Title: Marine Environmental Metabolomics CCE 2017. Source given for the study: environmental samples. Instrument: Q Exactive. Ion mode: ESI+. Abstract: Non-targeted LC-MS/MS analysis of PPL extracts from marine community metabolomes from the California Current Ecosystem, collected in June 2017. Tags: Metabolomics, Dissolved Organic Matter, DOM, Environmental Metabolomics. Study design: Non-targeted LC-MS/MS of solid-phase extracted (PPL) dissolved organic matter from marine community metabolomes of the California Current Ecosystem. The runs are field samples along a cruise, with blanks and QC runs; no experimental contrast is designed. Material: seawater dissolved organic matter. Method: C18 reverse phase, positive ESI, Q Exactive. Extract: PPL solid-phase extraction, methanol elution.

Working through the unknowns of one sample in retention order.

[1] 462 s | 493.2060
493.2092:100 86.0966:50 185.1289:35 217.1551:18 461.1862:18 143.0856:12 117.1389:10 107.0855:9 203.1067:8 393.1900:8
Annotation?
Fragments with one fitting formula: 143.0856 C11H11+, 117.1389 C6H17N2+, 107.0855 C8H11+, 86.0966 C5H12N+.

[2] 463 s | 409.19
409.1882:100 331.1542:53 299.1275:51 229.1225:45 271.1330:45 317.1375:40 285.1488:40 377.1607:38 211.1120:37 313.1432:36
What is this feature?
Likely calcium adduct ion: CaC17H36NO5Cl+.

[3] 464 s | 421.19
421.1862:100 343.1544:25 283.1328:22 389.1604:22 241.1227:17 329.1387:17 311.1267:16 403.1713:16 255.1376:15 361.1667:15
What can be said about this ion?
Likely calcium adduct ion: CaC18H36NO5Cl+.

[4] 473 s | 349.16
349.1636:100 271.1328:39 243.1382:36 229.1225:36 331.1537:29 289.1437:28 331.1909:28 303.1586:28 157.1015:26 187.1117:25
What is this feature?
Likely calcium adduct ion: CaC14H31NO4S+.

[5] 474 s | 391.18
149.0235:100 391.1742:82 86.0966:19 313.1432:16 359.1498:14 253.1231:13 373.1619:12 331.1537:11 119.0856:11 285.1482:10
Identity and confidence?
Fragments with one fitting formula: 119.0856 C9H11+, 86.0966 C5H12N+.

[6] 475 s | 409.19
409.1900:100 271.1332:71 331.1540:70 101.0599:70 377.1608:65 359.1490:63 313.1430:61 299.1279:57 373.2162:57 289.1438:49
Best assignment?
Likely calcium adduct ion: CaC17H36NO5Cl+.

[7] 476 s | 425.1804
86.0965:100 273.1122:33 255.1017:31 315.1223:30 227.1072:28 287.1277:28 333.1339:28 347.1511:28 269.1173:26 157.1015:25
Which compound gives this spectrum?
Fragments with one fitting formula: 86.0965 C5H12N+.

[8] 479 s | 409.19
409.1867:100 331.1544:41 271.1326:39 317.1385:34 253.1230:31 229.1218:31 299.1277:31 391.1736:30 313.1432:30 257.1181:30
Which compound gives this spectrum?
Likely calcium adduct ion: CaC17H36NO5Cl+.

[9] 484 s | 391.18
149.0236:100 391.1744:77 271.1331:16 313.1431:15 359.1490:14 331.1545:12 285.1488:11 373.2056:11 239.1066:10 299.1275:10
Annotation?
Unknown.

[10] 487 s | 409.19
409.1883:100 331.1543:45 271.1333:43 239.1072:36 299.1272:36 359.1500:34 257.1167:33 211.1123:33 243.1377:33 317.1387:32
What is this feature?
Likely calcium adduct ion: CaC17H36NO5Cl+.

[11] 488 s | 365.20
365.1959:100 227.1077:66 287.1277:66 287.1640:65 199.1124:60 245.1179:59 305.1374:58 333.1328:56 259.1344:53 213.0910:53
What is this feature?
Likely calcium adduct ion: CaC16H36NO3Cl+.

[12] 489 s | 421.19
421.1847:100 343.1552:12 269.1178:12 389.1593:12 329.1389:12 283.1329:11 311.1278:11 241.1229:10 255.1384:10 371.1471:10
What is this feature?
Likely calcium adduct ion: CaC18H36NO5Cl+.

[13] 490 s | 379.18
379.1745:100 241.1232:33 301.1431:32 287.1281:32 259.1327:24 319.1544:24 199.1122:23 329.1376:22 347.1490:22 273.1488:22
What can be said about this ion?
Likely calcium adduct ion: CaC16H34NO4Cl+.

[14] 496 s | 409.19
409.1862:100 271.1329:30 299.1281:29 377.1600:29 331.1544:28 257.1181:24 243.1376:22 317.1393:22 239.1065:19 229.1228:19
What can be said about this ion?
Likely calcium adduct ion: CaC17H36NO5Cl+.

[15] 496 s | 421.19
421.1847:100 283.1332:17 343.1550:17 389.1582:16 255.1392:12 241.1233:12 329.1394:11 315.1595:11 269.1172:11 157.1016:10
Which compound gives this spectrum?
Likely calcium adduct ion: CaC18H36NO5Cl+.
